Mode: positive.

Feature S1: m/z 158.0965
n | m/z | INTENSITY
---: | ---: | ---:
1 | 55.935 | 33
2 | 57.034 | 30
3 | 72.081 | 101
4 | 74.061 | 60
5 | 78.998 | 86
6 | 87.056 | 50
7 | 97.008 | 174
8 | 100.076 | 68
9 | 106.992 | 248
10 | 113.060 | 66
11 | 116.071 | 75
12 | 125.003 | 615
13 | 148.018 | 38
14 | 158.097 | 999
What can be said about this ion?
No confident formula. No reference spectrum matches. Eluted at 14.3 min.

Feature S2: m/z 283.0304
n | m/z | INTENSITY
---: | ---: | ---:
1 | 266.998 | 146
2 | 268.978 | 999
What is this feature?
Likely inorganic or metal-containing ion. Eluted at 14.3 min.

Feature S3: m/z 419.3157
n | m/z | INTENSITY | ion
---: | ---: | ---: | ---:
1 | 57.071 | 493 | C4H9+
2 | 71.086 | 999 | C5H11+
3 | 85.102 | 476 | C6H13+
4 | 149.024 | 815 | C8H5O3+
Best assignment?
Ion C26H43O4+, likely [M+H]+ of C26H42O4; structure open. Eluted at 14.4 min.
Possible structures for C26H42O4 [M+H]+ (probability): 30% Diisononyl phthalate, CC(C)CCCCCCOC(=O)c1ccccc1C(=O)OCCCCCCC(C)C | 5% Bis(3,5,5-trimethylhexyl) phthalate, CC(CCOC(=O)c1ccccc1C(=O)OCCC(C)CC(C)(C)C)CC(C)(C)C | 3% bis(2,4-dimethylheptyl) benzene-1,2-dicarboxylate, CCCC(C)CC(C)COC(=O)c1ccccc1C(=O)OCC(C)CC(C)CCC | 62% none of these

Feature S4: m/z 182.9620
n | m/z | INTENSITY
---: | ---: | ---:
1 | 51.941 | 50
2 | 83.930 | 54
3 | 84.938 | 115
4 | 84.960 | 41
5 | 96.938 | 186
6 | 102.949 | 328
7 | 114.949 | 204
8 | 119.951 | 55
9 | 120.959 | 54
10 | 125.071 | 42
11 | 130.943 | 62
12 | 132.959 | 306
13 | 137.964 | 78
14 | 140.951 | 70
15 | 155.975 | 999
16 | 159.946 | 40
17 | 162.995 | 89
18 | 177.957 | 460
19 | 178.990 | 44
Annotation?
Likely inorganic or metal-containing ion. Eluted at 14.4 min.

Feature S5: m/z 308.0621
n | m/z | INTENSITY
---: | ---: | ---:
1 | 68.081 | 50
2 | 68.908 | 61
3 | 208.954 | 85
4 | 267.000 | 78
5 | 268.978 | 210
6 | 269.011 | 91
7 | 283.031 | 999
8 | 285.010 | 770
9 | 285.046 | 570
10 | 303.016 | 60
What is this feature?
Likely metal adduct ion. Eluted at 14.4 min.

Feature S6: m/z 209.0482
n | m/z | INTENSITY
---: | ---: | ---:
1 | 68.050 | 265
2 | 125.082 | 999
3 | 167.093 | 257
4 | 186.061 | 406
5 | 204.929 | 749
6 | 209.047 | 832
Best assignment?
Likely inorganic or metal-containing ion. A better scan would help confirm this. Eluted at 14.4 min.

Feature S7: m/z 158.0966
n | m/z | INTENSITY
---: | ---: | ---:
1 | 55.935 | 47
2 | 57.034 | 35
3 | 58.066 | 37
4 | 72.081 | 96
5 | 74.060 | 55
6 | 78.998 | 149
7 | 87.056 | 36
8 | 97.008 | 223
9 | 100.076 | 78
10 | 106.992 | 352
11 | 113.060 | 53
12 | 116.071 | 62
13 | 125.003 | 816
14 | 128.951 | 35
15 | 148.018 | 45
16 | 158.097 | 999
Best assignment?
No confident formula. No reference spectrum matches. Eluted at 14.4 min.

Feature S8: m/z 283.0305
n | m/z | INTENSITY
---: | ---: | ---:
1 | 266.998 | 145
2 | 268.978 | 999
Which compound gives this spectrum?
Likely inorganic or metal-containing ion. Eluted at 14.4 min.

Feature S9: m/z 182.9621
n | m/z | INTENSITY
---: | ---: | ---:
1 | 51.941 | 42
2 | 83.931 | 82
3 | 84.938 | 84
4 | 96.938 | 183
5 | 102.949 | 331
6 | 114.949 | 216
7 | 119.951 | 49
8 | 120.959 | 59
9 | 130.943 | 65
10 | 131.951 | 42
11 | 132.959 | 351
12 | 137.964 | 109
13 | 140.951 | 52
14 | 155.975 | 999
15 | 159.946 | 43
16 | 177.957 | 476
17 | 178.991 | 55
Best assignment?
Likely inorganic or metal-containing ion. Eluted at 14.5 min.

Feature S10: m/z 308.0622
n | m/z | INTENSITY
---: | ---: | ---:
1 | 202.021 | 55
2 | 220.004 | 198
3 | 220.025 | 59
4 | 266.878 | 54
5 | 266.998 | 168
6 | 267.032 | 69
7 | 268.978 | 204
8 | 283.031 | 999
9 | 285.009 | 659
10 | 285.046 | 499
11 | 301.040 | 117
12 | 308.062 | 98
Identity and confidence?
Likely metal adduct ion. Eluted at 14.5 min.

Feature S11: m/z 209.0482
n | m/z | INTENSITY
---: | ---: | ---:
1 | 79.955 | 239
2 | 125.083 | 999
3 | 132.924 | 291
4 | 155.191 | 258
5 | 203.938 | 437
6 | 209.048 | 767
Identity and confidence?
Likely inorganic or metal-containing ion. A better scan would help confirm this. Eluted at 14.5 min.

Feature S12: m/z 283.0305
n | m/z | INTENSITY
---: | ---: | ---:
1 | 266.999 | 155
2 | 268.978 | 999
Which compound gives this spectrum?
Likely inorganic or metal-containing ion. Eluted at 14.5 min.

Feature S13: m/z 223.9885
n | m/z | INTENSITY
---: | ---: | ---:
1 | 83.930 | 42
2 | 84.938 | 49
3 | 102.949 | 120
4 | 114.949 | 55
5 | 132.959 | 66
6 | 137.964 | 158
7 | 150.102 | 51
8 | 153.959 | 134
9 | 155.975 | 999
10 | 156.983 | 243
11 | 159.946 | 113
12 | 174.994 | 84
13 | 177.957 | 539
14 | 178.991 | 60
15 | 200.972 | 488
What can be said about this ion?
Likely inorganic or metal-containing ion. Eluted at 14.5 min.

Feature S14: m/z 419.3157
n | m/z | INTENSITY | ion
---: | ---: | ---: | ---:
1 | 57.071 | 453 | C4H9+
2 | 71.086 | 999 | C5H11+
3 | 85.102 | 477 | C6H13+
4 | 149.023 | 848 | C8H5O3+
What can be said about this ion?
Ion C26H43O4+, likely [M+H]+ of C26H42O4; structure open. Eluted at 14.5 min.
Possible structures for C26H42O4 [M+H]+ (probability): 30% Diisononyl phthalate, CC(C)CCCCCCOC(=O)c1ccccc1C(=O)OCCCCCCC(C)C | 5% Bis(3,5,5-trimethylhexyl) phthalate, CC(CCOC(=O)c1ccccc1C(=O)OCCC(C)CC(C)(C)C)CC(C)(C)C | 3% bis(2,4-dimethylheptyl) benzene-1,2-dicarboxylate, CCCC(C)CC(C)COC(=O)c1ccccc1C(=O)OCC(C)CC(C)CCC | 62% none of these

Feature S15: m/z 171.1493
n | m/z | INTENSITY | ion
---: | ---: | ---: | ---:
1 | 55.055 | 122 | C4H7+
2 | 72.045 | 890 | C3H6NO+ (loss of C6H13N)
3 | 72.081 | 51 | C4H10N+ (loss of C5H9NO)
4 | 83.086 | 263 | C6H11+ (loss of C3H8N2O)
5 | 89.071 | 999 | C3H9N2O+ (loss of C6H10)
6 | 100.112 | 42 | C6H14N+ (loss of C3H5NO)
7 | 111.092 | 46 | C6H11N2+ (loss of C3H8O)
8 | 113.108 | 60 | C6H13N2+ (loss of C3H6O)
9 | 116.972 | 89 | 
10 | 171.149 | 806 | C9H19N2O+ precursor
Annotation?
Ion C9H19N2O+, likely [M+H]+ of C9H18N2O; structure open. Eluted at 14.6 min.
Possible structures for C9H18N2O [M+H]+ (probability): 14% 3-Cyclohexyl-1,1-dimethylurea, CN(C)C(=O)NC1CCCCC1 | 86% none of these

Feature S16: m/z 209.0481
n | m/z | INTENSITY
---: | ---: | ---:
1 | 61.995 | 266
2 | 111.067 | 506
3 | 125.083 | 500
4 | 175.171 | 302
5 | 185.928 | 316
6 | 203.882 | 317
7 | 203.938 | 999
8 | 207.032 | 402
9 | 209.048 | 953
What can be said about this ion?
Likely inorganic or metal-containing ion. A better scan would help confirm this. Eluted at 14.6 min.

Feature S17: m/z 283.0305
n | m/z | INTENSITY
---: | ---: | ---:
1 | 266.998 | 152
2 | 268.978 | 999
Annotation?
Likely inorganic or metal-containing ion. Eluted at 14.6 min.

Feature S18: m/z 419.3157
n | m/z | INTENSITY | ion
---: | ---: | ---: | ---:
1 | 57.071 | 474 | C4H9+
2 | 71.086 | 999 | C5H11+
3 | 85.102 | 474 | C6H13+
4 | 149.023 | 793 | C8H5O3+
5 | 218.085 | 174 | 
Best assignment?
Ion C26H43O4+, likely [M+H]+ of C26H42O4; structure open. Eluted at 14.6 min.
Possible structures for C26H42O4 [M+H]+ (probability): 30% Diisononyl phthalate, CC(C)CCCCCCOC(=O)c1ccccc1C(=O)OCCCCCCC(C)C | 5% Bis(3,5,5-trimethylhexyl) phthalate, CC(CCOC(=O)c1ccccc1C(=O)OCCC(C)CC(C)(C)C)CC(C)(C)C | 3% bis(2,4-dimethylheptyl) benzene-1,2-dicarboxylate, CCCC(C)CC(C)COC(=O)c1ccccc1C(=O)OCC(C)CC(C)CCC | 62% none of these

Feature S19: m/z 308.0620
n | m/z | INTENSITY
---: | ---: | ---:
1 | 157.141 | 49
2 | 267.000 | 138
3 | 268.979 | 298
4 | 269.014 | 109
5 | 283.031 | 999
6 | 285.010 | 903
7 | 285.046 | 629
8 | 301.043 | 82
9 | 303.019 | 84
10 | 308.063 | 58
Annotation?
Likely metal adduct ion. Eluted at 14.7 min.

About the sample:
Source given for the study: environmental samples
Acquired on: Q Exactive HF
Study design: Dissolved organic matter extracted from seawater by PPL solid-phase extraction was profiled by untargeted LC-MS/MS in positive mode. Samples include ocean casts and shipboard incubation experiments (E1-E3) with time zero and final or later time points.
Preparation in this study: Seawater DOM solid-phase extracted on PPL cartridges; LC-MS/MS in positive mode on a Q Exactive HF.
Material: seawater dissolved organic matter
Method: LC-MS/MS positive mode, Q Exactive HF
Extract: PPL solid-phase extraction
Setting: incubation experiment E2
Title: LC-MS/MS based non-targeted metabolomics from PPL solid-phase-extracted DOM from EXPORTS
